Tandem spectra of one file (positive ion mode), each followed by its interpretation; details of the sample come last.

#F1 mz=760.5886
# intense (>50%)
184.0729
# faint (<15%)
469.4261 [C29H57O4+] 97.0724 601.9662 321.2065 [C19H29O4+] 232.8315 291.2134 [C15H31O5+] 537.9986 135.0024 383.0768 459.8452 611.2047 142.1389 168.0405 [C4H11NO4P+] 183.9383 677.0104 186.0797 261.1716 332.9911 340.8174 664.6282 146.9810
What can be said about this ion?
Probably PC 34:1, C42H82NO8P, as [M+H]+. RT 354 s.

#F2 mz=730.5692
# intense (>50%)
184.0733
# faint (<15%)
591.5444 [C35H76O4P+] 337.2714 [C21H37O3+] 340.2922 589.5170 [C38H69O4+] 325.2731 [C20H37O3+] 75.9748 223.1280 591.5782 133.0870 444.0442 185.0774 195.0077 217.1321 355.9391 339.3358 369.9773 631.5639 [C41H75O4+] 407.0324 246.9805 441.9899 160.0438
Identity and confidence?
Ion formula probably C41H81NO7P+. RT 445 s.

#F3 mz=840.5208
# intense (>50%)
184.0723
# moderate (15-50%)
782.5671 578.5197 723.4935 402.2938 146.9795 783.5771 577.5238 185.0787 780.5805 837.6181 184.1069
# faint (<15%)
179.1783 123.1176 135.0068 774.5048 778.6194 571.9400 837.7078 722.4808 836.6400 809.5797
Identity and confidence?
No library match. Formula: undetermined. Low-mass fragments fit 123.1176 C9H15+. RT 493 s.

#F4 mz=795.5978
# intense (>50%)
184.0728
# faint (<15%)
606.5526 [C35H77NO4P+] 736.5205 [C42H75NO7P+] 782.5483 607.5615 [C39H75O4+] 783.5771 100.1337 187.0785 656.5340 [C38H75NO5P+] 146.9811 655.5483 603.5450 343.3167 [C21H43O3+] 185.0741 656.5965 [C43H78NO3+] 93.0718 133.1056 653.5533 462.8757 162.9463 192.0028 657.5684
What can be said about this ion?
Probably SM 40:5;O3, C45H83N2O7P, as [M+H]+. RT 519 s.

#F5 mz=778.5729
# intense (>50%)
184.0723 146.9793
# moderate (15-50%)
599.5007 [C39H67O4+] 723.4935 597.4805 600.5009 577.5100
# faint (<15%)
467.2577 [C25H40O6P+] 641.5750 721.4827 86.0961 [C5H12N+] 721.5281 185.0800 [C9H13O4+] 389.3052 [C25H41O3+] 387.2913 639.5725 [C43H75O3+] 77.0390 [C6H5+] 203.1808 292.2963 109.1004 [C8H13+] 361.2716 [C23H37O3+] 528.4183 [C30H59NO4P+]
Identity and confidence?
Ion formula probably C45H81NO7P+. RT 547 s.

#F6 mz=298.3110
# intense (>50%)
256.2634 [C16H34NO+]
# moderate (15-50%)
239.2545 257.2700 258.2696 298.3073 [C19H40NO+ (precursor)] 84.0798 [C5H10N+] 224.2347 [C15H30N+] 97.1000 [C7H13+] 88.0744 [C4H10NO+] 93.0166
# faint (<15%)
240.9578 115.9639 238.2482 196.2010 173.0824 207.0932 162.0473 81.0687 [C6H9+] 240.1115 174.0828 179.1550 210.2260
What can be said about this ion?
Likely formula C19H39NO ([M+H]+, ion C19H40NO+). RT 559 s.
Ranked candidates for C19H39NO [M+H]+: Hexadecanoic acid propylamide, CCCCCCCCCCCCCCCC(=O)NCCC, p=0.30; Palmitoylisopropylamide, CCCCCCCCCCCCCCCC(=O)NC(C)C, p=0.08; none of these, p=0.62

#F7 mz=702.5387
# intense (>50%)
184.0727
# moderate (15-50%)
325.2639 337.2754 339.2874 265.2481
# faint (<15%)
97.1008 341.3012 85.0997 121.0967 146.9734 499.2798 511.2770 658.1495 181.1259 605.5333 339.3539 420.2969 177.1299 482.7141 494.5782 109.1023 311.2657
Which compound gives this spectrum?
Ion formula probably C39H77NO7P+. This scan alone may not settle the call. RT 596 s.

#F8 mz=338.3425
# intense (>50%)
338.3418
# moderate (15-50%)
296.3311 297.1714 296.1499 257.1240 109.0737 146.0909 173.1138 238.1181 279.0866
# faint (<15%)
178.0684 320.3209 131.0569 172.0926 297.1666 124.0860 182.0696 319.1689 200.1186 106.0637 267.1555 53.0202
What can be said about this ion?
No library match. Formula: undetermined. Precursor loses C2H2O to 296.3311. RT 630 s.

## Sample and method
Acquired on: maXis
Run type: blank
Study: 3D WinCF Tubes
